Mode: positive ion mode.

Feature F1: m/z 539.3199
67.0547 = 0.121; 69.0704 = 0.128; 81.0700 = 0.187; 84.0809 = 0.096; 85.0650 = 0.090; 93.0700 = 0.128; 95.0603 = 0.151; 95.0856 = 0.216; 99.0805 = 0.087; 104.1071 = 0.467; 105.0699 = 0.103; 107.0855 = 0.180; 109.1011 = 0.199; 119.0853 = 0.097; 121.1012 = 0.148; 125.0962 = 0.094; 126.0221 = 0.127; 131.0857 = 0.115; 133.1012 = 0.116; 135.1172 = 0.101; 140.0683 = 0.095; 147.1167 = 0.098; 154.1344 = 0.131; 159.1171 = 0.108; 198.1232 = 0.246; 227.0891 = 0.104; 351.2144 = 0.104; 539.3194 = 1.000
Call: Low-mass fragments fit 159.1171 C12H15+, 147.1167 C11H15+, 135.1172 C10H15+, 131.0857 C10H11+, 119.0853 C9H11+, 109.1011 C8H13+, 107.0855 C8H11+, 105.0699 C8H9+, 104.1071 C5H14NO+, 95.0856 C7H11+, 95.0603 C5H7N2+, 93.0700 C7H9+, 84.0809 C5H10N+, 81.0700 C6H9+, 69.0704 C5H9+, 67.0547 C5H7+. Often a marker: 104.1071 (choline), 84.0809 (lysine or pipecolate immonium); isomers are possible. It comes off at 253 s.

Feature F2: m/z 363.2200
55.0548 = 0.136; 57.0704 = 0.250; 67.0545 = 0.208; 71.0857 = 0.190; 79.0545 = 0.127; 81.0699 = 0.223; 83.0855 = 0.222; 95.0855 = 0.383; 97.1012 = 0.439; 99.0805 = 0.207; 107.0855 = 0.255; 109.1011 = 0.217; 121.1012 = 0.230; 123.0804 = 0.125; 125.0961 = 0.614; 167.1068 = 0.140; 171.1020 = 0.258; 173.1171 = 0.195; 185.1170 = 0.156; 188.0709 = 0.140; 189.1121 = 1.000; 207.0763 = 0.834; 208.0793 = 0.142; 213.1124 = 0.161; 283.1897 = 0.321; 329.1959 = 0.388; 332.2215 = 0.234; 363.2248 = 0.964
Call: Low-mass fragments fit 109.1011 C8H13+, 107.0855 C8H11+, 97.1012 C7H13+, 95.0855 C7H11+, 83.0855 C6H11+, 81.0699 C6H9+, 79.0545 C6H7+, 71.0857 C5H11+, 67.0545 C5H7+, 57.0704 C4H9+, 55.0548 C4H7+. It comes off at 249 s.

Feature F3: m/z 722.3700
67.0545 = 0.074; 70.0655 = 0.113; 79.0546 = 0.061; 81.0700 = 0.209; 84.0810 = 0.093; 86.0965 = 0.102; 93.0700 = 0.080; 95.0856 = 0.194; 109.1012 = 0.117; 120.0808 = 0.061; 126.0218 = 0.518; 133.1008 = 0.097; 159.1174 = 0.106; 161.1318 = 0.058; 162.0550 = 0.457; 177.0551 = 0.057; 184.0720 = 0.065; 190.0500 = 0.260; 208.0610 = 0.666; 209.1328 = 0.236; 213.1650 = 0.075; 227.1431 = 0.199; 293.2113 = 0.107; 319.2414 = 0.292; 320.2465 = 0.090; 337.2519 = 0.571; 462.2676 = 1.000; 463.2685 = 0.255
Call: Ranked ion formulas (unconfirmed): C30H61NO16P+ (score 0.09, explains 100%). Low-mass fragments fit 161.1318 C12H17+, 159.1174 C12H15+, 120.0808 C8H10N+, 109.1012 C8H13+, 95.0856 C7H11+, 93.0700 C7H9+, 86.0965 C5H12N+, 84.0810 C5H10N+, 81.0700 C6H9+, 79.0546 C6H7+, 70.0655 C4H8N+, 67.0545 C5H7+. It comes off at 248 s.

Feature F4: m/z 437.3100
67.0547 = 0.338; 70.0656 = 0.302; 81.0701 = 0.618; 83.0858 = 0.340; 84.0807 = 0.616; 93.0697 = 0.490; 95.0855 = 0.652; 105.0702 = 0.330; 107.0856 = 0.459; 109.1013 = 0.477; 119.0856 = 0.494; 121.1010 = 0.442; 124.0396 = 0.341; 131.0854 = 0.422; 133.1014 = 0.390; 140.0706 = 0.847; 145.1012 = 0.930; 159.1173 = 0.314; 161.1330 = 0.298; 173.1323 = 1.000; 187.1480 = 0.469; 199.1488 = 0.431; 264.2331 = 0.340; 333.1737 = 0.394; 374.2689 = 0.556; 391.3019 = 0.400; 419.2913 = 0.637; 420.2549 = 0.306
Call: Ranked ion formulas (unconfirmed): C23H41N4O4+ (score 0.18, explains 86%). Low-mass fragments fit 173.1323 C13H17+, 161.1330 C12H17+, 159.1173 C12H15+, 145.1012 C11H13+, 131.0854 C10H11+, 119.0856 C9H11+, 109.1013 C8H13+, 107.0856 C8H11+, 105.0702 C8H9+, 95.0855 C7H11+, 93.0697 C7H9+, 84.0807 C5H10N+, 83.0858 C6H11+, 81.0701 C6H9+, 70.0656 C4H8N+, 67.0547 C5H7+. Often a marker: 84.0807 (lysine or pipecolate immonium), 70.0656 (proline immonium); isomers are possible. It comes off at 241 s.

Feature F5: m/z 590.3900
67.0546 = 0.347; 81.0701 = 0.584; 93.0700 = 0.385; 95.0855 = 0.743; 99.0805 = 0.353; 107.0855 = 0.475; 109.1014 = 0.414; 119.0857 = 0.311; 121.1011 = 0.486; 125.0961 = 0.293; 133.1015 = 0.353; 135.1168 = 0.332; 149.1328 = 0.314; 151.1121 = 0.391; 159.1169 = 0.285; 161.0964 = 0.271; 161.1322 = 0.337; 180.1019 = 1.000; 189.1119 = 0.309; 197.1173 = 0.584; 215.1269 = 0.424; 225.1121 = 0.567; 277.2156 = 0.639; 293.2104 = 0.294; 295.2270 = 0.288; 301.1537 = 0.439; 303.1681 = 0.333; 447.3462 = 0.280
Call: Ranked ion formulas (unconfirmed): C30H56NO10+ (score 0.31, explains 100%). Low-mass fragments fit 161.1322 C12H17+, 159.1169 C12H15+, 149.1328 C11H17+, 135.1168 C10H15+, 119.0857 C9H11+, 109.1014 C8H13+, 107.0855 C8H11+, 95.0855 C7H11+, 93.0700 C7H9+, 81.0701 C6H9+, 67.0546 C5H7+. It comes off at 267 s.

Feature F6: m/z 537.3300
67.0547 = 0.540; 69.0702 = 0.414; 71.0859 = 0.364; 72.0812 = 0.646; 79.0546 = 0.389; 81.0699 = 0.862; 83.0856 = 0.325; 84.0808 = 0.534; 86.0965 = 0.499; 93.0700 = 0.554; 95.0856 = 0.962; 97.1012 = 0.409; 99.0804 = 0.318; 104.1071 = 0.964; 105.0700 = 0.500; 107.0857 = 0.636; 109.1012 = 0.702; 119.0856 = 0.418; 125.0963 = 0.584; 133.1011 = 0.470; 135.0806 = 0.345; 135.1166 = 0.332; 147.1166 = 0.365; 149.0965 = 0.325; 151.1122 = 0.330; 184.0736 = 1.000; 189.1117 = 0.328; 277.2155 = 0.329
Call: Low-mass fragments fit 151.1122 C10H15O+, 149.0965 C10H13O+, 147.1166 C11H15+, 135.1166 C10H15+, 119.0856 C9H11+, 109.1012 C8H13+, 107.0857 C8H11+, 105.0700 C8H9+, 104.1071 C5H14NO+, 97.1012 C7H13+, 95.0856 C7H11+, 93.0700 C7H9+, 86.0965 C5H12N+, 84.0808 C5H10N+, 83.0856 C6H11+, 81.0699 C6H9+, 79.0546 C6H7+, 72.0812 C4H10N+, 71.0859 C5H11+, 69.0702 C5H9+, 67.0547 C5H7+. Often a marker: 104.1071 (choline), 84.0808 (lysine or pipecolate immonium); isomers are possible. It comes off at 264 s.

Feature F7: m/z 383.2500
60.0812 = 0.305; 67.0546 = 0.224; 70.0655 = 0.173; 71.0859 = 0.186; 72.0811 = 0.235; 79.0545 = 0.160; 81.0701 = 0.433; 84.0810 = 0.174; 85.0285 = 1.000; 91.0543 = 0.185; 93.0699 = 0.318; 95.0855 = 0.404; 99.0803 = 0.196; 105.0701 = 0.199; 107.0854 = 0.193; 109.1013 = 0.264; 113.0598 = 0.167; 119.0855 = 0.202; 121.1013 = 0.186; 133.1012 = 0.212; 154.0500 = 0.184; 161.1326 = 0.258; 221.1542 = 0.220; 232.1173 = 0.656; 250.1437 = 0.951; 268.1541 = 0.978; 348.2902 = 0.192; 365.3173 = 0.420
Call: Low-mass fragments fit 161.1326 C12H17+, 119.0855 C9H11+, 109.1013 C8H13+, 107.0854 C8H11+, 105.0701 C8H9+, 95.0855 C7H11+, 93.0699 C7H9+, 91.0543 C7H7+, 85.0285 C4H5O2+, 84.0810 C5H10N+, 81.0701 C6H9+, 79.0545 C6H7+, 72.0811 C4H10N+, 71.0859 C5H11+, 70.0655 C4H8N+, 67.0546 C5H7+, 60.0812 C3H10N+. Often a marker: 91.0543 (benzyl or tropylium), 85.0285 (the acylcarnitine marker), 84.0810 (lysine or pipecolate immonium); isomers are possible. It comes off at 244 s.

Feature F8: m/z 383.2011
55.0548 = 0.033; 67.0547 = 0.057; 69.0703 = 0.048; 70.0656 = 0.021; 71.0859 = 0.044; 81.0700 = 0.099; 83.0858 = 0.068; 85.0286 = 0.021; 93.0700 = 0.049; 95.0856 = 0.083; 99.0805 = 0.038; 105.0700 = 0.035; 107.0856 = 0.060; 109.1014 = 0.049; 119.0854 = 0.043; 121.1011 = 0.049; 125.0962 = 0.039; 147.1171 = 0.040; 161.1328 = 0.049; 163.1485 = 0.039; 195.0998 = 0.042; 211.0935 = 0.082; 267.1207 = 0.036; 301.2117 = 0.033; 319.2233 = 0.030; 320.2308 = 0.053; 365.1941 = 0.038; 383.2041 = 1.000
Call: Ranked ion formulas (unconfirmed): C15H31N2O9+ (score 0.52, explains 90%). Top candidate: [M+H]+ of C15H30N2O9. Assuming C15H31N2O9+: assigned ions: 365.1941 C15H29N2O8+, 211.0935 C6H15N2O6+, 163.1485 C12H19+, 161.1328 C12H17+, 147.1171 C11H15+, 125.0962 C8H13O+, 119.0854 C9H11+, 109.1014 C8H13+, 107.0856 C8H11+, 105.0700 C8H9+, 99.0805 C6H11O+, 95.0856 C7H11+, 93.0700 C7H9+, 85.0286 C4H5O2+, 83.0858 C6H11+, 81.0700 C6H9+, 71.0859 C5H11+, 70.0656 C4H8N+, 69.0703 C5H9+, 67.0547 C5H7+, 55.0548 C4H7+. It comes off at 255 s.

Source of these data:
Sample origin: Mus musculus
Mass spectrometer: Q Exactive
Preparation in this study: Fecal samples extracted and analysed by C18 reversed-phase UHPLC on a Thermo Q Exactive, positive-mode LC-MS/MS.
Material: feces
Time: before sleep disruption
Strain: C57BL/6N
Treatment: control (no sleep disruption)
Medium: regular chow diet
Latitude and longitude as deposited: 42.06 N, 87.67 W
Method: C18 RP UHPLC, Q Exactive, positive mode
Study: ONR MouseStudy
Keywords: Sleep Disruption
